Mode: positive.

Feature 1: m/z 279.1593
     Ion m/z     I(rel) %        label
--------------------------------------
     57.0703            5      C4H9+
    149.0235          100 C8H5O3+ (C8H18O lost)
Identity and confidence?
[M+H]+ of C16H22O4; a weak lead is Dibutyl phthalate, CCCCOC(=O)c1ccccc1C(=O)OCCCC or something close to it.
Ranked candidates for C16H22O4 [M+H]+: Dibutyl phthalate, CCCCOC(=O)c1ccccc1C(=O)OCCCC: 41%; Butyl isobutyl phthalate, CCCCOC(=O)c1ccccc1C(=O)OCC(C)C: 8%; Octyl hydrogen phthalate, CCCCCCCCOC(=O)c1ccccc1C(=O)O: 6%; Diisobutyl phthalate, CC(C)COC(=O)c1ccccc1C(=O)OCC(C)C: 4%; something else: 41%

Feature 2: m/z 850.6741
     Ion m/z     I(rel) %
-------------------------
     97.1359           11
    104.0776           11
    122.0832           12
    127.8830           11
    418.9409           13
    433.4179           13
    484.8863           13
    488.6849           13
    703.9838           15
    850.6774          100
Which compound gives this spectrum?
Composition C48H93NNaO9+; not identified further. Another ion of the same compound would help confirm this.

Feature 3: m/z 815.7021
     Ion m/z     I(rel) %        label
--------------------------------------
    184.0735          100 C5H15NO4P+
What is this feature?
Ion C47H96N2O6P+, likely [M+H]+ of C47H95N2O6P; structure open.

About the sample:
Source: Homo sapiens
Instrument: Thermo Q Exactive Orbitrap
Sample: strain: 22Rv1; material: prostate cancer cells; extract: butanol-methanol 1:1; genotype: THEM6 knockout 1 (CRISPR); chromatography: Reversed phase; Acquity CSH C18 (100 x 2.1mm, 1.7um); condition: 22rv1_T6_KO1
Study: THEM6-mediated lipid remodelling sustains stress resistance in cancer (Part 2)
